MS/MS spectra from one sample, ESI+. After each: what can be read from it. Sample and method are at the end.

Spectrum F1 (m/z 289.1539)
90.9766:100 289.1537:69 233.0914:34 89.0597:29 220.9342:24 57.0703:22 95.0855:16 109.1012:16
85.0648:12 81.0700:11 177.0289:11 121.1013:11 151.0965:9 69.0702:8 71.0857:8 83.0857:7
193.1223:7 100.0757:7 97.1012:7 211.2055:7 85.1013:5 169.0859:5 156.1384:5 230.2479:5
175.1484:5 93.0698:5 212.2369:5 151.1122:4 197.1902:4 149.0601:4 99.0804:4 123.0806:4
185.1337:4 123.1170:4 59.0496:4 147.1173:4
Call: Losses from the precursor: C4H8 to 233.0914. Small ions: 156.1384 C9H18NO+, 151.0965 C6H15O4+, 121.1013 C9H13+, 109.1012 C8H13+, 100.0757 C5H10NO+, 97.1012 C7H13+, 95.0855 C7H11+, 89.0597 C4H9O2+, 85.1013 C6H13+, 85.0648 C5H9O+, 83.0857 C6H11+, 81.0700 C6H9+, 71.0857 C5H11+, 69.0702 C5H9+, 57.0703 C4H9+. RT 5.3 min.

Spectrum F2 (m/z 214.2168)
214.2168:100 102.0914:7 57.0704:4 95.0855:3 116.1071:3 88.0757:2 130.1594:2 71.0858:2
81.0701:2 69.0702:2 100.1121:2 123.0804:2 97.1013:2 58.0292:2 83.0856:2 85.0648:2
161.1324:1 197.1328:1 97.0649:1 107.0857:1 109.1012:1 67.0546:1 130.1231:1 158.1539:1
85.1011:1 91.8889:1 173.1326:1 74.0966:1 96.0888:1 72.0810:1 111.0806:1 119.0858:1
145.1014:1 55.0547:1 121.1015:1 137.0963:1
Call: Likely formula C13H27NO ([M+H]+, ion C13H28NO+). Confidence 0.81. RT 5.3 min.
Fragment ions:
55.0547: C4H7+
57.0704: C4H9+
58.0292: C2H4NO+
67.0546: C5H7+
69.0702: C5H9+
71.0858: C5H11+
72.0810: C4H10N+
74.0966: C4H12N+
81.0701: C6H9+
83.0856: C6H11+
85.0648: C5H9O+
85.1011: C6H13+
88.0757: C4H10NO+
95.0855: C7H11+
97.0649: C6H9O+
97.1013: C7H13+
100.1121: C6H14N+
102.0914: C5H12NO+
107.0857: C8H11+
109.1012: C8H13+
111.0806: C7H11O+
116.1071: C6H14NO+
130.1231: C7H16NO+
130.1594: C8H20N+
158.1539: C9H20NO+
214.2168: C13H28NO+ precursor
Structure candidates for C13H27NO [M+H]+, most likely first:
0.21 Tridecanamide, CCCCCCCCCCCCC(N)=O
0.79 none of these

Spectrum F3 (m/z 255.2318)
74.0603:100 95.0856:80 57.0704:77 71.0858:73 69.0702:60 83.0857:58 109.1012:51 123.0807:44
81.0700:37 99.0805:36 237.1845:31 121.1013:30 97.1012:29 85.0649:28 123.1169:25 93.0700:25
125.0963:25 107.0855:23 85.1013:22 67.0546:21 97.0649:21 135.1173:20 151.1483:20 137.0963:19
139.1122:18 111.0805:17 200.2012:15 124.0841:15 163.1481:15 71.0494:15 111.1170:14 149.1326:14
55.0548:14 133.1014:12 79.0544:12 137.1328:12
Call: Likely formula C16H30O2 ([M+H]+, ion C16H31O2+). Confidence 0.84. RT 5.3 min.
Fragment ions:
55.0548: C4H7+
57.0704: C4H9+
67.0546: C5H7+
69.0702: C5H9+
71.0494: C4H7O+
71.0858: C5H11+
79.0544: C6H7+
81.0700: C6H9+
83.0857: C6H11+
85.0649: C5H9O+
85.1013: C6H13+
93.0700: C7H9+
95.0856: C7H11+
97.0649: C6H9O+
97.1012: C7H13+
99.0805: C6H11O+
107.0855: C8H11+
109.1012: C8H13+
111.0805: C7H11O+
111.1170: C8H15+
121.1013: C9H13+
123.0807: C8H11O+
123.1169: C9H15+
125.0963: C8H13O+
133.1014: C10H13+
135.1173: C10H15+
137.0963: C9H13O+
137.1328: C10H17+
139.1122: C9H15O+
151.1483: C11H19+

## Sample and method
Instrument: Q Exactive
Study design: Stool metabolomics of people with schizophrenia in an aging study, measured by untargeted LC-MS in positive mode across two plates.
Run type: blank
Project: Schizophrenia and aging study
